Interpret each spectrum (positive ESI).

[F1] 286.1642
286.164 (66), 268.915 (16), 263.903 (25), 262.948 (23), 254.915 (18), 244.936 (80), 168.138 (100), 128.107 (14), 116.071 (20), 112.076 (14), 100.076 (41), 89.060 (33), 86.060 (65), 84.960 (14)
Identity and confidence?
Best ion formula, uncertain: C14H24NO5+. Another ion of the same compound would help confirm this. Observed at 1.9 min.
Annotated peaks: m/z 86.060 C4H8NO+; m/z 89.060 C4H9O2+; m/z 100.076 C5H10NO+; m/z 112.076 C6H10NO+; m/z 116.071 C5H10NO2+; m/z 128.107 C7H14NO+; m/z 168.138 C10H18NO+; m/z 286.164 C14H24NO5+ precursor

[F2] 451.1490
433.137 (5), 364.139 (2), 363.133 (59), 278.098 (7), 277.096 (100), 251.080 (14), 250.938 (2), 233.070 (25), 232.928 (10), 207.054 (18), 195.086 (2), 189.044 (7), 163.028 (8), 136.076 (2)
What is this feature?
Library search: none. Formula candidates: C16H27N4O9S+ (score 0.37, explains 95%). Observed at 2.0 min.

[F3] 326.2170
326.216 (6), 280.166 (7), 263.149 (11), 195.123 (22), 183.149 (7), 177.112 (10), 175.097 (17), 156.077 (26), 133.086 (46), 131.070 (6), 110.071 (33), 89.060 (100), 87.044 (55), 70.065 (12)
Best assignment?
C14H32NO7+; most likely C14H28O7 as [M+NH4]+. No structure assigned. Observed at 2.1 min.
Annotated peaks: m/z 87.044 C4H7O2+; m/z 89.060 C4H9O2+; m/z 131.070 C6H11O3+; m/z 175.097 C8H15O4+; m/z 177.112 C8H17O4+; m/z 195.123 C8H19O5+; m/z 263.149 C12H23O6+ (C2H9NO lost); m/z 326.216 C14H32NO7+ precursor
Chance of each structure for C14H28O7 [M+NH4]+: CCOCCOCCOCCOCCOCCOC(C)=O: 0.13; CCOC(COCCOCCOCCOC(C)=O)OCC (in silico): 0.04; 21-Crown-7, C1COCCOCCOCCOCCOCCOCCO1: 0.03; none of these: 0.80

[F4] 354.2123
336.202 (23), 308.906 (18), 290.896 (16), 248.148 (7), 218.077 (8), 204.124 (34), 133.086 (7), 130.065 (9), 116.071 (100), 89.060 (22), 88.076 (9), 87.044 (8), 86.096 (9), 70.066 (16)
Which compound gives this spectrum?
Best ion formula, uncertain: C15H32NO8+. A better scan would help confirm this. Observed at 2.1 min.
Annotated peaks: m/z 70.066 C4H8N+; m/z 86.096 C5H12N+; m/z 87.044 C4H7O2+; m/z 88.076 C4H10NO+; m/z 89.060 C4H9O2+; m/z 116.071 C5H10NO2+; m/z 130.065 C9H8N+; m/z 204.124 C9H18NO4+; m/z 248.148 C11H22NO5+; m/z 336.202 C15H30NO7+ (H2O lost)

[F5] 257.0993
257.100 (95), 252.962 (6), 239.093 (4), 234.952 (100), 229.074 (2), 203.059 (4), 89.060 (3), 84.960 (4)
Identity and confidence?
Best ion formula, uncertain: C10H18NaO6+. Another ion of the same compound would help confirm this. Much of the strong signal is not assigned to this ion. Observed at 2.2 min.

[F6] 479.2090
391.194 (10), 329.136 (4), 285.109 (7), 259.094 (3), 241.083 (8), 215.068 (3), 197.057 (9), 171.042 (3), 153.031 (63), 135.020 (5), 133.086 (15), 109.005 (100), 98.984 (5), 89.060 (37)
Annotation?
C19H36NaO12+; most likely C19H36O12 as [M+Na]+. No structure assigned. Another ion of the same compound would help confirm this. Observed at 2.3 min.
Annotated peaks: m/z 89.060 C4H9O2+

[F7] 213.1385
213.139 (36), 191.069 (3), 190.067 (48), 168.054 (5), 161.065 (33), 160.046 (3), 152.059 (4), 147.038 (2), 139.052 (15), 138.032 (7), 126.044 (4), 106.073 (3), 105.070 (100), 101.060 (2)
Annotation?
Best ion formula, uncertain: C14H17N2+. Another ion of the same compound would help confirm this. Observed at 2.4 min.
Annotated peaks: m/z 105.070 C8H9+; m/z 213.139 C14H17N2+ precursor

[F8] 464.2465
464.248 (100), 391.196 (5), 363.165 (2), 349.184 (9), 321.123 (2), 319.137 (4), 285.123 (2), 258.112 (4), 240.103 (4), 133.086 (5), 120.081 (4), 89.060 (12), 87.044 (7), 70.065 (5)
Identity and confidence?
Best ion formula, uncertain: C20H35N5NaO6+. Another ion of the same compound would help confirm this. Observed at 2.6 min.
Annotated peaks: m/z 70.065 C4H8N+; m/z 87.044 C4H7O2+; m/z 89.060 C4H9O2+; m/z 120.081 C8H10N+; m/z 240.103 C15H14NO2+; m/z 319.137 C13H20N4NaO4+; m/z 349.184 C15H26N4NaO4+; m/z 464.248 C20H35N5NaO6+ precursor

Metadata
Organism: Homo sapiens
Instrument: Q Exactive
Study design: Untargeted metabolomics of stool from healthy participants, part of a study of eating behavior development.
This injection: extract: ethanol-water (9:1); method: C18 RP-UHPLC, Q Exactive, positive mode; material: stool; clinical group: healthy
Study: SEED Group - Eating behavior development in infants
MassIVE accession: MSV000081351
